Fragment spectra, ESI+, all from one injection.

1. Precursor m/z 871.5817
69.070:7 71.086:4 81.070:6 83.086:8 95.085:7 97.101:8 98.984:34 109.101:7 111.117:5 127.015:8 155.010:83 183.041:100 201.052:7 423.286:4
Low-mass fragments fit 109.101 C8H13+, 97.101 C7H13+, 95.085 C7H11+, 83.086 C6H11+, 81.070 C6H9+, 69.070 C5H9+. Retention 7.5 min.

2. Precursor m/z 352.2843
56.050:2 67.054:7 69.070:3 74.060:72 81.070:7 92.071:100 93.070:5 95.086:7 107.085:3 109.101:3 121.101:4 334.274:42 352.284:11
Probably FA 18:3 amide of serinol, C21H37NO3, as [M+H]+. Retention 6.3 min.
Peak assignments: 67.054 C5H7+; 74.060 C3H8NO+; 81.070 C6H9+; 92.071 C3H10NO2+; 93.070 C7H9+; 95.086 C7H11+; 334.274 C21H36NO2+ (H2O lost); 352.284 C21H38NO3+ (precursor)

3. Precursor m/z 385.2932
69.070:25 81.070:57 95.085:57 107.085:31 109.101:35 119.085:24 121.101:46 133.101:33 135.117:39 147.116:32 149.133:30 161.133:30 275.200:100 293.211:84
Low-mass fragments fit 161.133 C12H17+, 149.133 C11H17+, 147.116 C11H15+, 135.117 C10H15+, 133.101 C10H13+, 119.085 C9H11+, 109.101 C8H13+, 107.085 C8H11+, 95.085 C7H11+, 81.070 C6H9+, 69.070 C5H9+. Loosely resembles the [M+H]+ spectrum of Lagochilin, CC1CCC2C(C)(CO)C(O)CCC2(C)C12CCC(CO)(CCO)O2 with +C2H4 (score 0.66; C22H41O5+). Retention 6.5 min.

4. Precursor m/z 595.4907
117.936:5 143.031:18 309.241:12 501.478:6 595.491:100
Tentative composition C34H68NaO6+. Retention 10.1 min.
Peak assignments: 143.031 C4H8NaO4+; 309.241 C17H34NaO3+; 595.491 C34H68NaO6+ (precursor)

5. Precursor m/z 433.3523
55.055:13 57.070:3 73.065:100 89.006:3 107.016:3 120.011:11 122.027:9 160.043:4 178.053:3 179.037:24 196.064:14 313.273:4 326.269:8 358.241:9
Tentative composition C24H49O6+. Another ion of the same compound would help confirm this. Retention 6.8 min.
Peak assignments: 55.055 C4H7+; 73.065 C4H9O+

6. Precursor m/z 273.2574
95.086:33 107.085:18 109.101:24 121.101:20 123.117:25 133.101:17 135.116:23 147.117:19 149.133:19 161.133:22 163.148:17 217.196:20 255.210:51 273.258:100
Ion formula C20H33+; adduct and structure open. Retention 7.7 min.
Peak assignments: 95.086 C7H11+; 107.085 C8H11+; 109.101 C8H13+; 123.117 C9H15+; 133.101 C10H13+; 135.116 C10H15+; 147.117 C11H15+; 149.133 C11H17+; 161.133 C12H17+; 163.148 C12H19+; 217.196 C16H25+ (C4H8 lost); 273.258 C20H33+ (precursor)

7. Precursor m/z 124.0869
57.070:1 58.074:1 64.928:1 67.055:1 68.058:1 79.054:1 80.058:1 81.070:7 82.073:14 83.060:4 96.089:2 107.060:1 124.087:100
Ion formula C6H10N3+; adduct and structure open. Retention 8.1 min.

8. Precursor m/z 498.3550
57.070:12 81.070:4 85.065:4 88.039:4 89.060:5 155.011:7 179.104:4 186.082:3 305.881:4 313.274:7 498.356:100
Low-mass fragments fit 89.060 C4H9O2+, 88.039 C3H6NO2+, 85.065 C5H9O+, 81.070 C6H9+, 57.070 C4H9+. Commonly read as 89.060 (polyethylene glycol unit), though other structures fit. Ranked ion formulas (unconfirmed): C24H53NO7P+ (75% of fragment height). Retention 7.9 min.

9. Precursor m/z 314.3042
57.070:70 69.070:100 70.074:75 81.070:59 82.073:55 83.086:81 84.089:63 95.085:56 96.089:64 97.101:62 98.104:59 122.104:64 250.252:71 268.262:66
Tentative composition C19H40NO2+. Another ion of the same compound would help confirm this. Much of the strong signal is not assigned to this ion. Retention 8.3 min.

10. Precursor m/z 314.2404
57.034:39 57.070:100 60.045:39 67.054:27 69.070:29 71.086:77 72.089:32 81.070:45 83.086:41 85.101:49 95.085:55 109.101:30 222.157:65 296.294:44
Ion formula C18H33O4+; adduct and structure open. The selected precursor is its M+1 isotope peak. Retention 6.1 min.

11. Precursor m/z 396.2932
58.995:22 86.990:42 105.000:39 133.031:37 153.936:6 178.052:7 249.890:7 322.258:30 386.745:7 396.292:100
Ranked ion formulas (unconfirmed): C23H42NO2S+ (60% of fragment height). Retention 9.4 min.

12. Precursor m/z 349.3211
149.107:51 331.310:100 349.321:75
C22H41N2O+; most likely C22H40N2O as [M+H]+. No structure assigned. Retention 6.6 min.
Peak assignments: 149.107 C9H13N2+; 331.310 C22H39N2+ (H2O lost); 349.321 C22H41N2O+ (precursor)

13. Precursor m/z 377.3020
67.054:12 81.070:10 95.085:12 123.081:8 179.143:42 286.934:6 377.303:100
Tentative composition C24H41O3+. Retention 9.1 min.
Peak assignments: 67.054 C5H7+; 81.070 C6H9+; 95.085 C7H11+; 123.081 C8H11O+; 179.143 C12H19O+; 377.303 C24H41O3+ (precursor)

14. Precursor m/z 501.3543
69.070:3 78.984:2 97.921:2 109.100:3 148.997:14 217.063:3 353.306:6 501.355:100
Tentative composition C29H50NaO5+. Another ion of the same compound would help confirm this. Retention 7.8 min.

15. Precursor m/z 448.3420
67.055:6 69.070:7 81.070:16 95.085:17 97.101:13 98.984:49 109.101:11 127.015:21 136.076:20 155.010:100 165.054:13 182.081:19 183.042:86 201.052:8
Ion formula C27H46NO4+; adduct and structure open. A better scan would help confirm this. Much of the strong signal is not assigned to this ion. Retention 8.1 min.

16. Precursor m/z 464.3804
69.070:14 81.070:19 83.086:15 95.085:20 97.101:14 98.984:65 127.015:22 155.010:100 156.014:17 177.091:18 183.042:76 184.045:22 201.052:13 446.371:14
Precursor loses H2O to 446.371. Low-mass fragments fit 97.101 C7H13+, 95.085 C7H11+, 83.086 C6H11+, 81.070 C6H9+, 69.070 C5H9+. Retention 8.5 min.

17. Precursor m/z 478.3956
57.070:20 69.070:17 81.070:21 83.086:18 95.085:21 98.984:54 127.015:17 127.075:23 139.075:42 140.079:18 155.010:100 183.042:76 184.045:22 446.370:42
Tentative composition C30H53O4+. The selected precursor is its M+1 isotope peak. Retention 9.0 min.

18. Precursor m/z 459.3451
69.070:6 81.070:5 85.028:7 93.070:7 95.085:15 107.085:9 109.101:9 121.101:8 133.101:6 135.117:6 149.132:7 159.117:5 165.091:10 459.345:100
Low-mass fragments fit 165.091 C10H13O2+, 159.117 C12H15+, 149.132 C11H17+, 135.117 C10H15+, 133.101 C10H13+, 109.101 C8H13+, 107.085 C8H11+, 95.085 C7H11+, 93.070 C7H9+, 85.028 C4H5O2+, 81.070 C6H9+, 69.070 C5H9+. Retention 6.1 min.

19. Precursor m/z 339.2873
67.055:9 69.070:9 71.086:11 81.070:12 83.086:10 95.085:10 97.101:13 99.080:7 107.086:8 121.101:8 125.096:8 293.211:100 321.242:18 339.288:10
Low-mass fragments fit 125.096 C8H13O+, 107.086 C8H11+, 99.080 C6H11O+, 97.101 C7H13+, 95.085 C7H11+, 83.086 C6H11+, 81.070 C6H9+, 71.086 C5H11+, 69.070 C5H9+, 67.055 C5H7+. Retention 7.2 min.

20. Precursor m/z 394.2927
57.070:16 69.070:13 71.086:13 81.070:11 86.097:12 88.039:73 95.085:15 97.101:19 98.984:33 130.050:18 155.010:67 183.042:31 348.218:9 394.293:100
Low-mass fragments fit 130.050 C5H8NO3+, 97.101 C7H13+, 95.085 C7H11+, 88.039 C3H6NO2+, 86.097 C5H12N+, 81.070 C6H9+, 71.086 C5H11+, 69.070 C5H9+. Commonly read as 86.097 (leucine or isoleucine immonium), though other structures fit. Retention 6.8 min.

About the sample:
Source given for the study: environmental samples
Mass spectrometer: Q Exactive
Study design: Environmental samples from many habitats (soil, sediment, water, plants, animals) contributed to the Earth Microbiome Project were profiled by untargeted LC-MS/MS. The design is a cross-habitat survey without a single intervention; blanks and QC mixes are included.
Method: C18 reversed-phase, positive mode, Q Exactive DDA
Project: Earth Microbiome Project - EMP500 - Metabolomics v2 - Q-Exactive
